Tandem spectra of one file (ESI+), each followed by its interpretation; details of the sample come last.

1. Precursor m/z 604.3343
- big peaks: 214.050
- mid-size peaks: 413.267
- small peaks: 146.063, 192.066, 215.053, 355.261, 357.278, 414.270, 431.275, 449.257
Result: Ion formula probably C34H47NNaO7+. It comes off at 381 s.
Peaks:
- 192.066 C10H10NO3+
- 355.261 C22H36NaO2+
- 413.267 C24H38NaO4+ (C10H9NO3 lost)
Chance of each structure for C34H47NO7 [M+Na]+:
- CC(CCC(=O)O)C1CCC2C3C(O)CC4CC(OC(=O)CC5C(=O)Nc6ccccc65)CCC4(C)C3CC(O)C12C (in silico) 0.23
- not listed 0.77

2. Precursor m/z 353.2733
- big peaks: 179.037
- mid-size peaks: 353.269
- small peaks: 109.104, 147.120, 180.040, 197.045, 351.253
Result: Ion formula probably C21H37O4+. This scan alone may not settle the call. Some main peaks are unassigned, so the spectrum may be mixed. It comes off at 388 s.

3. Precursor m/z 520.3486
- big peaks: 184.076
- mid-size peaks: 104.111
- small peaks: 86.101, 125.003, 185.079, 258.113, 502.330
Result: Likely formula C26H50NO7P ([M+H]+, ion C26H51NO7P+). Class: Glycerophospholipids. It comes off at 391 s.

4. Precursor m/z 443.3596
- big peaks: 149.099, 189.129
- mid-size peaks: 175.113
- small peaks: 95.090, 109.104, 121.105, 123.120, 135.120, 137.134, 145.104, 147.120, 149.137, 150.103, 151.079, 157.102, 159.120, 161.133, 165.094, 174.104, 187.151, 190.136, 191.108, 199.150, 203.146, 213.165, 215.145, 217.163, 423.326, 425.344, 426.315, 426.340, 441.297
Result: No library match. Ranked ion formulas (unconfirmed): C26H51O3S+ (score 0.09, explains 85%). It comes off at 407 s.

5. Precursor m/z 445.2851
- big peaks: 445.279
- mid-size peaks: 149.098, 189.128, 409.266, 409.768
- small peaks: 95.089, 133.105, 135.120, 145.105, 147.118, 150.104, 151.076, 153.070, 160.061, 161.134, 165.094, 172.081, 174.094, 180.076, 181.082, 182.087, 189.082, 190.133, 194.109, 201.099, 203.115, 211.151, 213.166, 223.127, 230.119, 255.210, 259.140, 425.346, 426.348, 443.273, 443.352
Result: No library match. Formula: undetermined. Neutral losses: 2 H2O to 409.266. Low-mass fragments fit 161.134 C12H17+, 147.118 C11H15+. It comes off at 415 s.

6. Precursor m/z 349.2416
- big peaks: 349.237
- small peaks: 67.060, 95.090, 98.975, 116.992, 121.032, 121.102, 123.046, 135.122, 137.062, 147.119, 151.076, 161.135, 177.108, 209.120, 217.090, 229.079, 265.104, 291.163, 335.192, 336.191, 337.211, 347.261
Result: Ion formula probably C21H33O4+. This scan alone may not settle the call. It comes off at 416 s.

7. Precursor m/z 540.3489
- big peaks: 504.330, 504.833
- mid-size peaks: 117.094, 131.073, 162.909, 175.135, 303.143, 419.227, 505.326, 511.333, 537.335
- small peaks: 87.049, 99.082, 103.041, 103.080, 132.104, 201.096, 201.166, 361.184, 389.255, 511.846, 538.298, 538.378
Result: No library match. Formula: undetermined. Neutral losses: 2 H2O to 504.330. Low-mass fragments fit 132.104 C6H14NO2+. It comes off at 428 s.

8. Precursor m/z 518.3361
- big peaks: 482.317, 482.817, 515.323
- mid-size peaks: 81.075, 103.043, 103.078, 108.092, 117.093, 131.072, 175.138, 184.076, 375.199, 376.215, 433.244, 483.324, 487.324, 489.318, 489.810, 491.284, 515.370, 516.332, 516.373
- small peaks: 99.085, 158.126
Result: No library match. Formula: undetermined. Neutral losses: 2 H2O to 482.317. Low-mass fragments fit 117.093 C6H13O2+. It comes off at 429 s.

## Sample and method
Source: Mus musculus
Acquired on: impact
This injection: time: day 17 post-infection; material: feces; method: LC-MS C18 positive ESI, maXis Impact; health: healthy; infection phase: post; extract: 50% methanol; latitude and longitude as deposited: 32.84 N, 117.26 W; treatment: uninfected control
Keywords: Chagas, fecal, Trypanosoma cruzi
Accession: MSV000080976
